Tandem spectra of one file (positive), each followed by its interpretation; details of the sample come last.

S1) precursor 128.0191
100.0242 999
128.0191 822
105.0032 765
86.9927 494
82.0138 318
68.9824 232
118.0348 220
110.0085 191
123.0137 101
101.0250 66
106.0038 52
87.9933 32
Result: Probably not a sample metabolite as such: magnesium adduct ion, MgC3H6NO3+. RT = 0.2 min

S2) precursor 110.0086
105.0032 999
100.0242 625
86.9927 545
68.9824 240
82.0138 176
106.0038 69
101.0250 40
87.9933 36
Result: Probably not a sample metabolite as such: magnesium adduct ion, MgC3H4NO2+. RT = 0.2 min

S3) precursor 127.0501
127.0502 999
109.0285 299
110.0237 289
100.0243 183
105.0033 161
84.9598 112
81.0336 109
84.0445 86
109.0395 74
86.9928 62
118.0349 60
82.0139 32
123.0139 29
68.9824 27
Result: [M+H]+ of C5H6N2O2, probably Thymine, Cc1cnc(O)nc1O. RT = 0.4 min

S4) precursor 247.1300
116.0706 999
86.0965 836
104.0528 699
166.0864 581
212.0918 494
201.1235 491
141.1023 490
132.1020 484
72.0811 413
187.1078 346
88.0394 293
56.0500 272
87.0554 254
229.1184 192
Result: [M+H]+ of C10H18N2O5; a weak lead is Asp-Ile, CCC(C)C(NC(=O)C(N)CC(=O)O)C(=O)O or something close to it. RT = 0.5 min.
Ranked candidates for C10H18N2O5 [M+H]+: 0.63 Asp-Ile, CCC(C)C(NC(=O)C(N)CC(=O)O)C(=O)O; 0.11 aspartylleucine, CC(C)CC(NC(=O)C(N)CC(=O)O)C(=O)O; 0.26 none of these
Assigned peaks: m/z 56.0500 C3H6N+; m/z 72.0811 C4H10N+; m/z 86.0965 C5H12N+; m/z 87.0554 C3H7N2O+; m/z 88.0394 C3H6NO2+; m/z 116.0706 C5H10NO2+; m/z 132.1020 C6H14NO2+; m/z 141.1023 C7H13N2O+; m/z 166.0864 C9H12NO2+; m/z 187.1078 C8H15N2O3+; m/z 201.1235 C9H17N2O3+; m/z 212.0918 C10H14NO4+; m/z 229.1184 C10H17N2O4+

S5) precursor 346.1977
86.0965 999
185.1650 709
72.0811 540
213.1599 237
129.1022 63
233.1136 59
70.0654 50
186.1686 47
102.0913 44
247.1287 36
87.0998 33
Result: [M+H]+ of C15H27N3O6; a weak lead is Leu-Asp-Val, CC(C)CC(N)C(=O)NC(CC(=O)O)C(=O)NC(C(=O)O)C(C)C or something close to it. Likely class: Polypeptides. RT = 0.5 min.
Assigned peaks: m/z 70.0654 C4H8N+; m/z 72.0811 C4H10N+; m/z 86.0965 C5H12N+; m/z 102.0913 C5H12NO+; m/z 129.1022 C6H13N2O+; m/z 185.1650 C10H21N2O+; m/z 213.1599 C11H21N2O2+; m/z 233.1136 C9H17N2O5+

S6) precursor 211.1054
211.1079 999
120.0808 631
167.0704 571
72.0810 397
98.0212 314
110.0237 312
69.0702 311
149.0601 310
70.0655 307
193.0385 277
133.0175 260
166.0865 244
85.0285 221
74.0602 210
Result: By mass alone: 85.0285 C4H5O2+, 74.0602 C3H8NO+, 72.0810 C4H10N+, 70.0655 C4H8N+, 69.0702 C5H9+. Possible markers: 70.0655 (proline immonium). RT = 0.6 min

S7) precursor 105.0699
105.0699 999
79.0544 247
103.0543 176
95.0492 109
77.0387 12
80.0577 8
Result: The ion is C8H9+. RT = 0.6 min

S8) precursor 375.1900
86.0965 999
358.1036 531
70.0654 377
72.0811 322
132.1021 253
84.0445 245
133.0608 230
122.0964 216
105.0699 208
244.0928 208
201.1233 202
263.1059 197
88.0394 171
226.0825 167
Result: Ion formula probably C20H27N2O5+. A better scan would help confirm this. RT = 0.7 min.
Assigned peaks: m/z 70.0654 C4H8N+; m/z 72.0811 C4H10N+; m/z 84.0445 C4H6NO+; m/z 86.0965 C5H12N+; m/z 88.0394 C3H6NO2+; m/z 105.0699 C8H9+; m/z 122.0964 C8H12N+; m/z 132.1021 C6H14NO2+; m/z 133.0608 C4H9N2O3+; m/z 201.1233 C9H17N2O3+; m/z 226.0825 C11H14O5+•; m/z 263.1059 C18H15O2+

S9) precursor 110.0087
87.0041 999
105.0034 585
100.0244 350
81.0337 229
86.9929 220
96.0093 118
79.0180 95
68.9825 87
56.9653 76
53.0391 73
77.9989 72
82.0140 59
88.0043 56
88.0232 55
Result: Probably not a sample metabolite as such: magnesium adduct ion, MgC3H4NO2+. RT = 0.7 min

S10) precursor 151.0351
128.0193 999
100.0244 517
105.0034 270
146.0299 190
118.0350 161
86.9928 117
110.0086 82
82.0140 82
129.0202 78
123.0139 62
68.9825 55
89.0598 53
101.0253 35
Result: Probably not a sample metabolite as such: magnesium adduct ion, MgC5H7N2O2+. RT = 0.7 min

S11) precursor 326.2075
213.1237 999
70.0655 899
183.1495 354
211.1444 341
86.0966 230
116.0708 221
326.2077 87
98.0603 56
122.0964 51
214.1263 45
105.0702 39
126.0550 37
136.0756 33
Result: [M+H]+ of C16H27N3O4; a weak lead is Ile-Pro-Pro, CCC(C)C(N)C(=O)N1CCCC1C(=O)N1CCCC1C(=O)O or something close to it. Likely class: Polypeptides. RT = 0.8 min.
Ranked candidates for C16H27N3O4 [M+H]+: 0.57 Ile-Pro-Pro, CCC(C)C(N)C(=O)N1CCCC1C(=O)N1CCCC1C(=O)O; 0.13 Leu-Pro-Pro, CC(C)CC(N)C(=O)N1CCCC1C(=O)N1CCCC1C(=O)O; 0.30 none of these
Assigned peaks: m/z 70.0655 C4H8N+; m/z 86.0966 C5H12N+; m/z 98.0603 C5H8NO+; m/z 116.0708 C5H10NO2+; m/z 122.0964 C8H12N+; m/z 183.1495 C10H19N2O+; m/z 211.1444 C11H19N2O2+; m/z 213.1237 C10H17N2O3+; m/z 326.2077 C16H28N3O4+ (precursor)

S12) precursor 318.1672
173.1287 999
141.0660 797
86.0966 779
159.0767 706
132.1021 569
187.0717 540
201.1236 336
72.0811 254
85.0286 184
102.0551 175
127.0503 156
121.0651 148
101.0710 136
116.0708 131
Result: C13H24N3O6+; most likely C13H23N3O6 as [M+H]+. No structure assigned. A better scan would help confirm this. RT = 0.8 min.
Assigned peaks: m/z 72.0811 C4H10N+; m/z 85.0286 C4H5O2+; m/z 86.0966 C5H12N+; m/z 101.0710 C4H9N2O+; m/z 102.0551 C4H8NO2+; m/z 116.0708 C5H10NO2+; m/z 121.0651 C8H9O+; m/z 127.0503 C5H7N2O2+; m/z 132.1021 C6H14NO2+; m/z 141.0660 C6H9N2O2+; m/z 159.0767 C6H11N2O3+; m/z 173.1287 C8H17N2O2+; m/z 187.0717 C7H11N2O4+; m/z 201.1236 C9H17N2O3+

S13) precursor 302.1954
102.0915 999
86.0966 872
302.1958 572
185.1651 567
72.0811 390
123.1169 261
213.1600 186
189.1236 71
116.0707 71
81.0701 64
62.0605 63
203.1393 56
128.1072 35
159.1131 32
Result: Ion formula probably C15H28NO5+. RT = 0.8 min.
Ranked candidates for C15H27NO5 [M+H]+: 0.18 CC1(C)CC(OC(=O)CCC(=O)O)CC(C)(C)N1CCO; 0.05 CCON1C(C)(C)CC(OC(=O)CCC(=O)O)CC1(C)C; 0.77 none of these
Assigned peaks: m/z 62.0605 C2H8NO+; m/z 72.0811 C4H10N+; m/z 81.0701 C6H9+; m/z 86.0966 C5H12N+; m/z 102.0915 C5H12NO+; m/z 116.0707 C5H10NO2+; m/z 123.1169 C9H15+; m/z 302.1958 C15H28NO5+ (precursor)

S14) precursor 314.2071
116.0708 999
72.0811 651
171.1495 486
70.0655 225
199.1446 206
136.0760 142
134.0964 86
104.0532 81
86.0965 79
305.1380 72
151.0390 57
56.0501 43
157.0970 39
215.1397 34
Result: [M+H]+ of C15H27N3O4; a weak lead is Val-Val-Pro, CC(C)C(N)C(=O)NC(C(=O)N1CCCC1C(=O)O)C(C)C or something close to it. Likely class: Carboxylic acids and derivatives. RT = 0.8 min.
Ranked candidates for C15H27N3O4 [M+H]+: 0.60 Val-Val-Pro, CC(C)C(N)C(=O)NC(C(=O)N1CCCC1C(=O)O)C(C)C; 0.40 none of these
Assigned peaks: m/z 56.0501 C3H6N+; m/z 70.0655 C4H8N+; m/z 72.0811 C4H10N+; m/z 86.0965 C5H12N+; m/z 116.0708 C5H10NO2+; m/z 134.0964 C9H12N+; m/z 136.0760 C8H10NO+; m/z 151.0390 C8H7O3+; m/z 171.1495 C9H19N2O+; m/z 199.1446 C10H19N2O2+

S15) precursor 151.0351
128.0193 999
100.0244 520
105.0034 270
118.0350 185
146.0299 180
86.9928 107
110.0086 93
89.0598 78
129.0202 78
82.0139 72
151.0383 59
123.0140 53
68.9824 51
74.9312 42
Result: Probably not a sample metabolite as such: magnesium adduct ion, MgC5H7N2O2+. RT = 0.9 min

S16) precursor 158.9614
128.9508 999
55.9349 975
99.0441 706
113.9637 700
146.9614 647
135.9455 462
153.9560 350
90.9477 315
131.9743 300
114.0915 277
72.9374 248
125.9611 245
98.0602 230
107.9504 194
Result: Likely inorganic or metal-containing ion. RT = 0.9 min

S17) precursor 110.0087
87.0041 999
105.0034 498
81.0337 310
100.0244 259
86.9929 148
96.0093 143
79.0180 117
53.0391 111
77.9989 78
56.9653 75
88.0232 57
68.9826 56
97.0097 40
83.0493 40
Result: Probably not a sample metabolite as such: magnesium adduct ion, MgC3H4NO2+. RT = 0.9 min

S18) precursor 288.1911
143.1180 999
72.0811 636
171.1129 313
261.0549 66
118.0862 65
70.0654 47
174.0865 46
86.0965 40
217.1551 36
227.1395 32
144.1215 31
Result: [M+H]+ of C13H25N3O4; a weak lead is Ala-Val-Val, CC(N)C(=O)NC(C(=O)NC(C(=O)O)C(C)C)C(C)C or something close to it. Likely class: Polypeptides. RT = 0.9 min.
Ranked candidates for C13H25N3O4 [M+H]+: 0.70 Ala-Val-Val, CC(N)C(=O)NC(C(=O)NC(C(=O)O)C(C)C)C(C)C; 0.30 none of these
Assigned peaks: m/z 70.0654 C4H8N+; m/z 72.0811 C4H10N+; m/z 86.0965 C5H12N+; m/z 118.0862 C5H12NO2+; m/z 143.1180 C7H15N2O+; m/z 171.1129 C8H15N2O2+; m/z 174.0865 C6H12N3O3+

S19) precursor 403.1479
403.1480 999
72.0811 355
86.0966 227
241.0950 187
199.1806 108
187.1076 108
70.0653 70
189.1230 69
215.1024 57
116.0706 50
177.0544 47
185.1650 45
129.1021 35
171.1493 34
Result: Ion formula probably C20H23N2O7+. A better scan would help confirm this. RT = 0.9 min.
Assigned peaks: m/z 70.0653 C4H8N+; m/z 72.0811 C4H10N+; m/z 86.0966 C5H12N+; m/z 116.0706 C5H10NO2+; m/z 129.1021 C6H13N2O+; m/z 177.0544 C10H9O3+; m/z 187.1076 C8H15N2O3+; m/z 189.1230 C8H17N2O3+; m/z 215.1024 C9H15N2O4+; m/z 241.0950 C11H15NO5+•; m/z 403.1480 C20H23N2O7+ (precursor)

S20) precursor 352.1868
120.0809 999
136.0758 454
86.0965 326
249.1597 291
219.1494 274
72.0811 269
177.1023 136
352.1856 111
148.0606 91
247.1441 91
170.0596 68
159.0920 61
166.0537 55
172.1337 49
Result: [M+H]+ of C17H25N3O5; a weak lead is Phe-Val-Ser, CC(C)C(NC(=O)C(N)Cc1ccccc1)C(=O)NC(CO)C(=O)O or something close to it. Likely class: Polypeptides. RT = 0.9 min.
Ranked candidates for C17H25N3O5 [M+H]+: 0.34 Phe-Val-Ser, CC(C)C(NC(=O)C(N)Cc1ccccc1)C(=O)NC(CO)C(=O)O; 0.06 Phe-Ser-Val, CC(C)C(NC(=O)C(CO)NC(=O)C(N)Cc1ccccc1)C(=O)O; 0.60 none of these
Assigned peaks: m/z 72.0811 C4H10N+; m/z 86.0965 C5H12N+; m/z 120.0809 C8H10N+; m/z 136.0758 C8H10NO+; m/z 148.0606 C5H10NO4+; m/z 159.0920 C10H11N2+; m/z 170.0596 C11H8NO+; m/z 172.1337 C9H18NO2+; m/z 177.1023 C10H13N2O+; m/z 219.1494 C13H19N2O+; m/z 247.1441 C14H19N2O2+; m/z 249.1597 C14H21N2O2+; m/z 352.1856 C17H26N3O5+ (precursor)

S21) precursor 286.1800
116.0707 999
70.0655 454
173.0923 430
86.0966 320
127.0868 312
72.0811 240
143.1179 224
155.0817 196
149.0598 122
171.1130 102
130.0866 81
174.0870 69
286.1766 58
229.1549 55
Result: By mass alone: 130.0866 C6H12NO2+, 116.0707 C5H10NO2+, 86.0966 C5H12N+, 72.0811 C4H10N+, 70.0655 C4H8N+. Possible markers: 86.0966 (leucine or isoleucine immonium), 70.0655 (proline immonium). RT = 0.9 min

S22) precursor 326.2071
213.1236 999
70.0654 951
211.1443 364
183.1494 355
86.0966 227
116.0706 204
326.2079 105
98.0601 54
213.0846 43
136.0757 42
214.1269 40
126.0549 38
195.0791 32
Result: [M+H]+ of C16H27N3O4; a weak lead is Ile-Pro-Pro, CCC(C)C(N)C(=O)N1CCCC1C(=O)N1CCCC1C(=O)O or something close to it. Likely class: Polypeptides. RT = 1.0 min.
Ranked candidates for C16H27N3O4 [M+H]+: 0.56 Ile-Pro-Pro, CCC(C)C(N)C(=O)N1CCCC1C(=O)N1CCCC1C(=O)O; 0.13 Leu-Pro-Pro, CC(C)CC(N)C(=O)N1CCCC1C(=O)N1CCCC1C(=O)O; 0.31 none of these
Assigned peaks: m/z 70.0654 C4H8N+; m/z 86.0966 C5H12N+; m/z 98.0601 C5H8NO+; m/z 116.0706 C5H10NO2+; m/z 136.0757 C8H10NO+; m/z 183.1494 C10H19N2O+; m/z 211.1443 C11H19N2O2+; m/z 213.1236 C10H17N2O3+; m/z 326.2079 C16H28N3O4+ (precursor)

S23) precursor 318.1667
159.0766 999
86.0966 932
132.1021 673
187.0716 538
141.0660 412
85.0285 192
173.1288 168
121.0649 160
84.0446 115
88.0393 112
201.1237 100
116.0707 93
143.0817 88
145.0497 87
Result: C13H24N3O6+; most likely C13H23N3O6 as [M+H]+. No structure assigned. RT = 1.0 min.
Assigned peaks: m/z 84.0446 C4H6NO+; m/z 85.0285 C4H5O2+; m/z 86.0966 C5H12N+; m/z 88.0393 C3H6NO2+; m/z 116.0707 C5H10NO2+; m/z 121.0649 C8H9O+; m/z 132.1021 C6H14NO2+; m/z 141.0660 C6H9N2O2+; m/z 143.0817 C6H11N2O2+; m/z 145.0497 C6H9O4+; m/z 159.0766 C6H11N2O3+; m/z 173.1288 C8H17N2O2+; m/z 187.0716 C7H11N2O4+; m/z 201.1237 C9H17N2O3+

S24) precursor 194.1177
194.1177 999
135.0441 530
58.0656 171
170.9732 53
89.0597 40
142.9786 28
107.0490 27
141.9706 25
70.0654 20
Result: C11H16NO2+; most likely C11H16NO2 as [M]+. No structure assigned. RT = 1.0 min.
Ranked candidates for C11H16NO2 [M]+: 0.57 (4-carboxyphenyl)methyl-trimethylazanium, C[N+](C)(C)Cc1ccc(C(=O)O)cc1; 0.06 (3-carboxyphenyl)methyl-trimethylazanium, C[N+](C)(C)Cc1cccc(C(=O)O)c1; 0.37 none of these
Assigned peaks: m/z 58.0656 C3H8N+; m/z 107.0490 C7H7O+; m/z 135.0441 C8H7O2+; m/z 194.1177 C11H16NO2+ (precursor)

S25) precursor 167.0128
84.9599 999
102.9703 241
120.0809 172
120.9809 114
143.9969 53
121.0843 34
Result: Probably not a sample metabolite as such: calcium adduct ion, CaC5H7N2O2+. RT = 1.0 min

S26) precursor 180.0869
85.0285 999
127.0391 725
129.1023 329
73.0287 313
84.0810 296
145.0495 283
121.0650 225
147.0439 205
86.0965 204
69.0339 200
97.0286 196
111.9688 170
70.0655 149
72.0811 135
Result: C6H14NO5+; most likely C6H13NO5 as [M+H]+. No structure assigned. RT = 1.0 min.
Ranked candidates: 0.10 1,6-anhydro-b-glucose, OC1C2COC(O2)C(O)C1O as [M+NH4]+; 0.05 2-amino-2-(hydroxymethyl)oxane-3,4,5-triol, NC1(CO)OCC(O)C(O)C1O as [M+H]+; 0.04 4-(hydroxymethyl)-3,7-dioxabicyclo[4.1.0]heptane-2,5-diol, OCC1OC(O)C2OC2C1O as [M+NH4]+; 0.81 none of these
Assigned peaks: m/z 69.0339 C4H5O+; m/z 70.0655 C4H8N+; m/z 72.0811 C4H10N+; m/z 73.0287 C3H5O2+; m/z 84.0810 C5H10N+; m/z 85.0285 C4H5O2+; m/z 97.0286 C5H5O2+; m/z 127.0391 C6H7O3+; m/z 145.0495 C6H9O4+

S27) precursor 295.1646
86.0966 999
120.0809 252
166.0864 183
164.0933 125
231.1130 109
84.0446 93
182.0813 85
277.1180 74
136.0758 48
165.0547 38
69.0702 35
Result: [M+H]+ of C15H22N2O4; a weak lead is H-Leu-Tyr-OH, CC(C)CC(N)C(=O)NC(Cc1ccc(O)cc1)C(=O)O or something close to it. Likely class: Carboxylic acids and derivatives. RT = 1.1 min.
Ranked candidates for C15H22N2O4 [M+H]+: 0.55 H-Leu-Tyr-OH, CC(C)CC(N)C(=O)NC(Cc1ccc(O)cc1)C(=O)O; 0.11 Ile-Tyr, CCC(C)C(N)C(=O)NC(Cc1ccc(O)cc1)C(=O)O; 0.34 none of these
Assigned peaks: m/z 84.0446 C4H6NO+; m/z 86.0966 C5H12N+; m/z 120.0809 C8H10N+; m/z 136.0758 C8H10NO+; m/z 166.0864 C9H12NO2+; m/z 182.0813 C9H12NO3+; m/z 231.1130 C13H15N2O2+

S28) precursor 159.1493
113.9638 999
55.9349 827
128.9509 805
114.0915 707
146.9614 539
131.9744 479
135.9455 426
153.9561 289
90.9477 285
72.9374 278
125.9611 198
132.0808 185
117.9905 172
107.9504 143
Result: Likely inorganic or metal-containing ion. RT = 1.1 min

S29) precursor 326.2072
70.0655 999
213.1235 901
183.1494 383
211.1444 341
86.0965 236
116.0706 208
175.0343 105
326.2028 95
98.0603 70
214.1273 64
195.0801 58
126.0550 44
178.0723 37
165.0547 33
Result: [M+H]+ of C16H27N3O4; a weak lead is Ile-Pro-Pro, CCC(C)C(N)C(=O)N1CCCC1C(=O)N1CCCC1C(=O)O or something close to it. Likely class: Polypeptides. RT = 1.1 min.
Ranked candidates for C16H27N3O4 [M+H]+: 0.56 Ile-Pro-Pro, CCC(C)C(N)C(=O)N1CCCC1C(=O)N1CCCC1C(=O)O; 0.13 Leu-Pro-Pro, CC(C)CC(N)C(=O)N1CCCC1C(=O)N1CCCC1C(=O)O; 0.31 none of these
Assigned peaks: m/z 70.0655 C4H8N+; m/z 86.0965 C5H12N+; m/z 98.0603 C5H8NO+; m/z 116.0706 C5H10NO2+; m/z 126.0550 C6H8NO2+; m/z 183.1494 C10H19N2O+; m/z 211.1444 C11H19N2O2+; m/z 213.1235 C10H17N2O3+

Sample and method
Source given for the study: environmental samples
Instrument: Q Exactive
Preparation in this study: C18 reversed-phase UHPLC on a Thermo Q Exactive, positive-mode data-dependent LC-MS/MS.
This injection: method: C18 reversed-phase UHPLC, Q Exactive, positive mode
Study: EMP 500 Metabolomics
